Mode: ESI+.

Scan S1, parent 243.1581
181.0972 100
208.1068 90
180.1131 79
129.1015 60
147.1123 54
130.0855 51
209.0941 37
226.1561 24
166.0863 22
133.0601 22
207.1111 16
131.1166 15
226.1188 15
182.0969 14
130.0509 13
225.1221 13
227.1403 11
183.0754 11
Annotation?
Formula: undetermined. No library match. Retention time: 69 s.

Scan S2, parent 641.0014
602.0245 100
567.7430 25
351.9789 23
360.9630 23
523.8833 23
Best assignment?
Likely inorganic or metal-containing ion. (p = 0.65). Retention time: 24 s.

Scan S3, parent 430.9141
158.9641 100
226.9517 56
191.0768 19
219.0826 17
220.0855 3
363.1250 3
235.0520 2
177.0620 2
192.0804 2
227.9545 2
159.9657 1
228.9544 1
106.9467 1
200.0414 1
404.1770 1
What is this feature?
Probably not a sample metabolite as such: salt cluster ion, C6O6F9Na4+. (p = 0.95). Retention time: 55 s.

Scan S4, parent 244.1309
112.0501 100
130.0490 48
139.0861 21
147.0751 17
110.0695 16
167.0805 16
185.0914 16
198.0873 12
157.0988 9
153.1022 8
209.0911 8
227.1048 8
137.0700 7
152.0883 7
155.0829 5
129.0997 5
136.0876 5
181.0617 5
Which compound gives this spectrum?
By mass alone: 153.1022 C8H13N2O+. Formula: undetermined. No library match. Retention time: 60 s.

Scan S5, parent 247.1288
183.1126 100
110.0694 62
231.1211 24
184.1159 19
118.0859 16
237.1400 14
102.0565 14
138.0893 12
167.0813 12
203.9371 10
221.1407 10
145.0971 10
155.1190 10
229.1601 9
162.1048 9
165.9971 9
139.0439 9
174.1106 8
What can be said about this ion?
Tentative composition C10H19N2O5+. This scan alone may not settle the call. Retention time: 81 s.

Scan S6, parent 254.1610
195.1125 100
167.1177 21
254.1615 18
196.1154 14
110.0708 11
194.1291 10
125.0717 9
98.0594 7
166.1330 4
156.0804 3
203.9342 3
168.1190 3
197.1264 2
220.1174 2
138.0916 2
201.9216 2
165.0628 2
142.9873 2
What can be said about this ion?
[M+H]+ of C11H19N5O2; a weak lead is Verpacamide A, NC(N)=NCCCC1NC(=O)C2CCCN2C1=O or something close to it. Likely class: Carboxylic acids and derivatives. (p = 0.64). Retention time: 78 s.
Structure candidates for C11H19N5O2 [M+H]+, most likely first: Verpacamide A, NC(N)=NCCCC1NC(=O)C2CCCN2C1=O: 0.64 | something else: 0.36
Assigned peaks: m/z 254.1615 C11H20N5O2+ precursor | m/z 195.1125 C10H15N2O2+ (loss of CH5N3) | m/z 167.1177 C9H15N2O+ (loss of C2H5N3O) | m/z 110.0708 C5H8N3+ | m/z 98.0594 C5H8NO+

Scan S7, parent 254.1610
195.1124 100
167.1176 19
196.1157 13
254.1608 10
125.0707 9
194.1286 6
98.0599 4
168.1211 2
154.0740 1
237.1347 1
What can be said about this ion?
[M+H]+ of C11H19N5O2; a weak lead is Verpacamide A, NC(N)=NCCCC1NC(=O)C2CCCN2C1=O or something close to it. (p = 0.59). Retention time: 97 s.
Structure candidates for C11H19N5O2 [M+H]+, most likely first: Verpacamide A, NC(N)=NCCCC1NC(=O)C2CCCN2C1=O: 0.59 | something else: 0.41
Assigned peaks: m/z 254.1608 C11H20N5O2+ precursor | m/z 195.1124 C10H15N2O2+ (loss of CH5N3) | m/z 194.1286 C10H16N3O+ (loss of CH4N2O) | m/z 167.1176 C9H15N2O+ (loss of C2H5N3O) | m/z 125.0707 C6H9N2O+

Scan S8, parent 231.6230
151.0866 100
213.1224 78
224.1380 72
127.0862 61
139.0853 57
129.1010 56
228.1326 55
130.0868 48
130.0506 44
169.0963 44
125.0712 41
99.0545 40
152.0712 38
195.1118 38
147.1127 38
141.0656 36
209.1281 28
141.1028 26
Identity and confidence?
Formula: undetermined. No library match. Retention time: 58 s.

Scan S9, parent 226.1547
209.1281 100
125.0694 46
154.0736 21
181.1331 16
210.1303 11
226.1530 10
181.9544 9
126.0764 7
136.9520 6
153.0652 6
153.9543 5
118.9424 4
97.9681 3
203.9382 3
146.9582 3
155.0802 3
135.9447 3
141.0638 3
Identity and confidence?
Tentative composition C11H20N3O2+. This scan alone may not settle the call. (p = 0.82). Retention time: 92 s.
Assigned peaks: m/z 226.1530 C11H20N3O2+ precursor | m/z 209.1281 C11H17N2O2+ (loss of NH3) | m/z 181.1331 C10H17N2O+ (loss of CH3NO) | m/z 154.0736 C7H10N2O2+• | m/z 153.0652 C7H9N2O2+ (loss of C4H11N) | m/z 125.0694 C6H9N2O+

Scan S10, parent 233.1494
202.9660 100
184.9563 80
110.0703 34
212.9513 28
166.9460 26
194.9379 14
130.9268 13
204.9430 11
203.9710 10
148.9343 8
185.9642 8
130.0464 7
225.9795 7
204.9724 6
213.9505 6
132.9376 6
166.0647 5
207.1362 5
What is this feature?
Likely inorganic or metal-containing ion. (p = 0.80). Retention time: 78 s.

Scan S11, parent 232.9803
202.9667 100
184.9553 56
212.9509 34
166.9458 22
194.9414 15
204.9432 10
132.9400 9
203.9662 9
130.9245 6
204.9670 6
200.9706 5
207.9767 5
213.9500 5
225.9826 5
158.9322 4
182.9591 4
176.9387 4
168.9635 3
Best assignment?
Likely inorganic or metal-containing ion. (p = 0.80). Retention time: 39 s.

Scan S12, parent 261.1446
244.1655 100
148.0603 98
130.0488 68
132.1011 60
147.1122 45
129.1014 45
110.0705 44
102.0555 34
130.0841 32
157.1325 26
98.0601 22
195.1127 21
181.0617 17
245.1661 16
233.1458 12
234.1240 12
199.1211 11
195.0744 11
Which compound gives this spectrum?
Ion C11H21N2O5+, likely [M+H]+ of C11H20N2O5; structure open. (p = 0.76). Retention time: 96 s.
Assigned peaks: m/z 195.1127 C10H15N2O2+ (loss of CH6O3) | m/z 157.1325 C8H17N2O+ | m/z 148.0603 C5H10NO4+ | m/z 147.1122 C6H15N2O2+ | m/z 132.1011 C6H14NO2+ | m/z 130.0488 C5H8NO3+ | m/z 129.1014 C6H13N2O+ | m/z 98.0601 C5H8NO+

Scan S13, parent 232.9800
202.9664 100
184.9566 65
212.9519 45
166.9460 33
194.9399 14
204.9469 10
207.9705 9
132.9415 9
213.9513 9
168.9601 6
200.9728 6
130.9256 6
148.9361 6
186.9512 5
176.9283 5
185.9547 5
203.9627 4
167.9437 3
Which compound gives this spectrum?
Likely inorganic or metal-containing ion. (p = 0.80). Retention time: 37 s.

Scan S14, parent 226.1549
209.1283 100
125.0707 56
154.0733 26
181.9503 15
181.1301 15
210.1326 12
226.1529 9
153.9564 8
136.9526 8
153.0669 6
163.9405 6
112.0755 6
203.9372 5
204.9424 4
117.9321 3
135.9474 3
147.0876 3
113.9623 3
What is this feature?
Tentative composition C11H20N3O2+. This scan alone may not settle the call. (p = 0.82). Retention time: 91 s.
Assigned peaks: m/z 226.1529 C11H20N3O2+ precursor | m/z 209.1283 C11H17N2O2+ (loss of NH3) | m/z 154.0733 C7H10N2O2+• | m/z 125.0707 C6H9N2O+ | m/z 112.0755 C6H10NO+

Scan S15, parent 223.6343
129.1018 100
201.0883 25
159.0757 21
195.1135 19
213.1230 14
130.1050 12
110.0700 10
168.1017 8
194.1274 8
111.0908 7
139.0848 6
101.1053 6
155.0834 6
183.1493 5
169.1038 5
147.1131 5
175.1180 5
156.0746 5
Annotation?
Formula: undetermined. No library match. Retention time: 60 s.

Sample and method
Acquired on: maXis
Sample: extract: methanol-water (4:1); time: day 6; run type: medium control; medium: BHI broth, anaerobic
Dataset: C.acnes and S.aureus BHI coculture
